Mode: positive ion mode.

{"id": "S1", "precursor_mz": 479.3526, "z": "1+", "collision_energy": 30, "peaks": [[81.0699, 26, "C6H9+"], [109.1016, 45, "C8H13+"], [121.1008, 28], [123.1170, 72, "C9H15+"], [193.1590, 38, "C13H21O+"], [227.1794, 30, "C17H23+"], [295.2047, 27], [401.3214, 27, "C30H41+ (C2H6O3 lost)"], [419.3330, 77], [479.3528, 100, "precursor"]]}
-> Ion formula C32H47O3+; adduct and structure open. Observed at 2.1 min.

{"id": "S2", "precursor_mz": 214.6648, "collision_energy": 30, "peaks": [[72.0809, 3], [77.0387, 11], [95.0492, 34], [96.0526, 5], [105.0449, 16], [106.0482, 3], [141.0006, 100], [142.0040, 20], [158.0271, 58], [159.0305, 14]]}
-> Not annotated. The spectrum may be mixed. Observed at 3.9 min.

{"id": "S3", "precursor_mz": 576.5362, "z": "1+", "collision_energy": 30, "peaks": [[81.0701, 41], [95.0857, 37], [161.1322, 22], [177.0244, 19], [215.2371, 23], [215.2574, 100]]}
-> Low-mass fragments fit 161.1322 C12H17+, 95.0857 C7H11+, 81.0701 C6H9+. Observed at 6.8 min.

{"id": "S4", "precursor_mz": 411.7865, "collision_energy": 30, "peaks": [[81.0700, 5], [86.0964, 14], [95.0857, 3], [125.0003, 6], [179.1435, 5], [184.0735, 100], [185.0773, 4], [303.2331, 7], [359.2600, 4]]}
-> Low-mass fragments fit 86.0964 C5H12N+, 81.0700 C6H9+. Observed at 7.0 min.

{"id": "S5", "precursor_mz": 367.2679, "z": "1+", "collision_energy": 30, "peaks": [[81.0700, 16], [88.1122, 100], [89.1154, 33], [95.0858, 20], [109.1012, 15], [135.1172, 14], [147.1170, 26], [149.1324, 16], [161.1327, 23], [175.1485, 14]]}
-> Ion formula C21H36NO4+; adduct and structure open. What was isolated is the M+1 isotope of that ion. Observed at 12.3 min.

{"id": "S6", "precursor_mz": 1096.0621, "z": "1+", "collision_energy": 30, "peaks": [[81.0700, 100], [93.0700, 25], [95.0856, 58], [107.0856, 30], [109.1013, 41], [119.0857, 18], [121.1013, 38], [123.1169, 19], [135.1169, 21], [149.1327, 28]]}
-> Low-mass fragments fit 149.1327 C11H17+, 135.1169 C10H15+, 123.1169 C9H15+, 119.0857 C9H11+, 109.1013 C8H13+, 107.0856 C8H11+, 95.0856 C7H11+, 93.0700 C7H9+, 81.0700 C6H9+. Observed at 12.3 min.

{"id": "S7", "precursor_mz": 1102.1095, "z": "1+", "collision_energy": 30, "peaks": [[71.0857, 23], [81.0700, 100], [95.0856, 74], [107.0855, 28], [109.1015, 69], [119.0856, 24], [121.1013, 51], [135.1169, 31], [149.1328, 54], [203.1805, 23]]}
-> Low-mass fragments fit 149.1328 C11H17+, 135.1169 C10H15+, 119.0856 C9H11+, 109.1015 C8H13+, 107.0855 C8H11+, 95.0856 C7H11+, 81.0700 C6H9+, 71.0857 C5H11+. Observed at 12.5 min.

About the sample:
Organism or sample type: Arabidopsis thaliana
Mass spectrometer: Thermo Q Exactive HF hybrid Orbitrap
Material: plant tissue
Method: lipidomics, CSH C18, positive mode
Data set: Arabidopsis Nit1 knockout metabolomics
Repository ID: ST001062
